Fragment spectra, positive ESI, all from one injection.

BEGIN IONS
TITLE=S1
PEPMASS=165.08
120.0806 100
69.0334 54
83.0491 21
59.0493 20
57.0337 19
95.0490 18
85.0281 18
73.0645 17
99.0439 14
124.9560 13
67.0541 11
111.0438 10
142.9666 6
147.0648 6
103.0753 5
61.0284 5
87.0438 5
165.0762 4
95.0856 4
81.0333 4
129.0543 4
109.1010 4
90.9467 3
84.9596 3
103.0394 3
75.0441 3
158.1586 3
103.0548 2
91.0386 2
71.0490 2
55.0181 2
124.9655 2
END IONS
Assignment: Small ions: 120.0806 C8H10N+, 59.0493 C3H7O+, 57.0337 C3H5O+. No formula scored well. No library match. Observed at 127 s.

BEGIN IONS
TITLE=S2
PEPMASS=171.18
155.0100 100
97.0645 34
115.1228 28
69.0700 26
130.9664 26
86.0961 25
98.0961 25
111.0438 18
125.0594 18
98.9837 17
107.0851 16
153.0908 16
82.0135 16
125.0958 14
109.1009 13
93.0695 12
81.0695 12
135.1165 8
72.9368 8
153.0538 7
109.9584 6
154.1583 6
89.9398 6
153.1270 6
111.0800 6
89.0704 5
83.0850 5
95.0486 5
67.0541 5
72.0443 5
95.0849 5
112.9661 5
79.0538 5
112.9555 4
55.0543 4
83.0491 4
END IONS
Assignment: No formula scored well. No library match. Observed at 123 s.

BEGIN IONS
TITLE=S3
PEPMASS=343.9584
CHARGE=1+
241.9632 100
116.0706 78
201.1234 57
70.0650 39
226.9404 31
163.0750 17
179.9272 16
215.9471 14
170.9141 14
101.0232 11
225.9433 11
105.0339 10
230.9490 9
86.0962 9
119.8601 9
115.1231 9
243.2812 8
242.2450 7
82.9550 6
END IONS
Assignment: Small ions: 116.0706 C5H10NO2+, 115.1231 C6H15N2+, 101.0232 C4H5O3+, 86.0962 C5H12N+, 70.0650 C4H8N+. No formula scored well. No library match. Observed at 131 s.

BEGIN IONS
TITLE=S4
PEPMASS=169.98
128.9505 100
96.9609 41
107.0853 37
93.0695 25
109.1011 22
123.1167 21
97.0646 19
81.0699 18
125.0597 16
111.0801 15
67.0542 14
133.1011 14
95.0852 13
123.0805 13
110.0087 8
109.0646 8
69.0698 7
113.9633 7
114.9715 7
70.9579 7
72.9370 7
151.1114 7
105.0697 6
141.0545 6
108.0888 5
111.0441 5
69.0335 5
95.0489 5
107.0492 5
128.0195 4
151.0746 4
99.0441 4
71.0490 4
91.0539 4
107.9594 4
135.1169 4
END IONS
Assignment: No formula scored well. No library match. Observed at 126 s.

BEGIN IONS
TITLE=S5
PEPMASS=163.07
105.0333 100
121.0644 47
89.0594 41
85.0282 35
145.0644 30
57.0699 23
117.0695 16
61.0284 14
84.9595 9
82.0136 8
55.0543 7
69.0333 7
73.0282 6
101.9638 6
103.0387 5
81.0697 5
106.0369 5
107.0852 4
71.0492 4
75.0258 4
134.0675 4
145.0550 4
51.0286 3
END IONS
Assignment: Small ions: 103.0387 C4H7O3+, 89.0594 C4H9O2+, 85.0282 C4H5O2+, 73.0282 C3H5O2+, 61.0284 C2H5O2+. No formula scored well. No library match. Observed at 132 s.

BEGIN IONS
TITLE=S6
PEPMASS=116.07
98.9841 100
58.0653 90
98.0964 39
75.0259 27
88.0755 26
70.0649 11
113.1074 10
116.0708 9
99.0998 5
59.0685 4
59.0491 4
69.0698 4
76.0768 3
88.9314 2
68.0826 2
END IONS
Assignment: Small ions: 88.0755 C4H10NO+, 70.0649 C4H8N+, 58.0653 C3H8N+. No formula scored well. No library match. Observed at 123 s.

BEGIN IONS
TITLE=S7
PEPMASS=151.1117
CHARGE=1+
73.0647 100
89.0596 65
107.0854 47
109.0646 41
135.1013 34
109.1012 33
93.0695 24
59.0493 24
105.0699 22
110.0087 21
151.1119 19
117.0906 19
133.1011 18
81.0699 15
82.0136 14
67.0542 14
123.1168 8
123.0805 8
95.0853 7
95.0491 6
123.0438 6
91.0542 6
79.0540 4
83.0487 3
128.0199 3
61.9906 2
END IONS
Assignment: Small ions: 133.1011 C10H13+, 123.1168 C9H15+, 109.1012 C8H13+, 107.0854 C8H11+, 105.0699 C8H9+, 95.0853 C7H11+, 93.0695 C7H9+, 91.0542 C7H7+, 81.0699 C6H9+, 67.0542 C5H7+, 59.0493 C3H7O+. No formula scored well. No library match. Observed at 124 s.

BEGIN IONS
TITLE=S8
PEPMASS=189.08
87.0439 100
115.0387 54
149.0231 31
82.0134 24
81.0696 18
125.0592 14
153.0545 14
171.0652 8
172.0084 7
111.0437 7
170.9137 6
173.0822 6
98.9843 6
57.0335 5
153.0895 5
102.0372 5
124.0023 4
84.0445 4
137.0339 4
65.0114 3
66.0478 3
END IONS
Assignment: Small ions: 81.0696 C6H9+, 57.0335 C3H5O+. No formula scored well. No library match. Observed at 125 s.

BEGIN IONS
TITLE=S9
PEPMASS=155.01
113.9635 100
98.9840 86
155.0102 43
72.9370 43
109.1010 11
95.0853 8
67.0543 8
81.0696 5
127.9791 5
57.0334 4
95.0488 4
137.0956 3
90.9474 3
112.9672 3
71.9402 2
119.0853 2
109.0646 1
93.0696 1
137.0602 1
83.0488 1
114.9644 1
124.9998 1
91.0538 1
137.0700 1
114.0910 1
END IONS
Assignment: No formula scored well. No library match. Observed at 129 s.

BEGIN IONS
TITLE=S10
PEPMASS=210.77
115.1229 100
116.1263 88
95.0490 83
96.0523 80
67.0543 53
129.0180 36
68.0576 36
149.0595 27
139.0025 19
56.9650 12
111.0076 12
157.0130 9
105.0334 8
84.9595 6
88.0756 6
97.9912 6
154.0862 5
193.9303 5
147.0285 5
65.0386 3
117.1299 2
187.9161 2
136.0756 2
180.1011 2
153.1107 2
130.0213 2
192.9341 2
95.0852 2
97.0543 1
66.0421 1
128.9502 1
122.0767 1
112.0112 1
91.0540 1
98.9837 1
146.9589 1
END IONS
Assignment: No formula scored well. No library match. Observed at 122 s.

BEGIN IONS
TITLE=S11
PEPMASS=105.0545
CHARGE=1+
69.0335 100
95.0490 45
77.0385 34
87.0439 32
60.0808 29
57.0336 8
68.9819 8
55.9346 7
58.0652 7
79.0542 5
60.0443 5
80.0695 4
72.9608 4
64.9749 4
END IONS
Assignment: Small ions: 87.0439 C4H7O2+, 57.0336 C3H5O+. No formula scored well. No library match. Observed at 128 s.

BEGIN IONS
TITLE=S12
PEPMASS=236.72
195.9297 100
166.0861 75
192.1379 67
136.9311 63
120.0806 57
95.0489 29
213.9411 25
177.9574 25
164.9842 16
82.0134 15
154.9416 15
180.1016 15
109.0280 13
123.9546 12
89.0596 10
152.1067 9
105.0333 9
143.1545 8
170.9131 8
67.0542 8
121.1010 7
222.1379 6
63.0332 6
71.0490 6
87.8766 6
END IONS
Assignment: No formula scored well. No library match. Observed at 122 s.

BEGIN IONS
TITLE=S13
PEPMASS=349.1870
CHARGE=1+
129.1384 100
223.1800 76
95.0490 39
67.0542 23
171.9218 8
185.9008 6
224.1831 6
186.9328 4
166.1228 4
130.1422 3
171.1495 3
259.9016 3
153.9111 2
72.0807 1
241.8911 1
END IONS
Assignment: Small ions: 129.1384 C7H17N2+, 67.0542 C5H7+. No formula scored well. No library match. Observed at 127 s.

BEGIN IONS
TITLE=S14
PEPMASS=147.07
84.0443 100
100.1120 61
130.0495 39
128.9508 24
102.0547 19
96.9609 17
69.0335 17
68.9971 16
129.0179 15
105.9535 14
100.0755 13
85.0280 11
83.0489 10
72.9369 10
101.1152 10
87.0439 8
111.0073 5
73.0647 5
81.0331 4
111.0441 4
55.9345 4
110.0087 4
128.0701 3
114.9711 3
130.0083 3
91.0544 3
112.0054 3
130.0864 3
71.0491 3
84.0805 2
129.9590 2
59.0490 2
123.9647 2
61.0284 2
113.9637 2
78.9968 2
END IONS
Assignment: No formula scored well. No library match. Observed at 122 s.

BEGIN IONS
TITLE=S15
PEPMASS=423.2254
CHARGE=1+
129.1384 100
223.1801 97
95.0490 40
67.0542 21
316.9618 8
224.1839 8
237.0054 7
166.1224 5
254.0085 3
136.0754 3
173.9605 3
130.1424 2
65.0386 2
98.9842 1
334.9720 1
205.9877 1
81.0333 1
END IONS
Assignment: Small ions: 129.1384 C7H17N2+, 67.0542 C5H7+. No formula scored well. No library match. Observed at 128 s.

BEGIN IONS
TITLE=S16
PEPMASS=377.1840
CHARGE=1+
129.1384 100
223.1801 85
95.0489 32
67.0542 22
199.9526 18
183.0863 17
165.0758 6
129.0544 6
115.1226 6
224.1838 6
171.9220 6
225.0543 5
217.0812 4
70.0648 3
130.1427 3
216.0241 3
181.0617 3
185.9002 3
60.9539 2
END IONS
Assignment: Small ions: 129.1384 C7H17N2+, 115.1226 C6H15N2+, 67.0542 C5H7+. No formula scored well. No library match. Observed at 130 s.

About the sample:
Organisms in the study include: Bacteria, Fungi
Instrument: Q Exactive Plus
Study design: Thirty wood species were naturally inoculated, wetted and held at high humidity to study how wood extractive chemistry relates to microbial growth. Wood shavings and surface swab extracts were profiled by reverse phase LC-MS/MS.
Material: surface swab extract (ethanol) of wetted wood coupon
Method: reverse phase LC-MS/MS, Q Exactive Plus
Extract: ethanol swab extract
Project: Chemical composition of material extractives influences microbial growth and dynamics on wetted wood materials
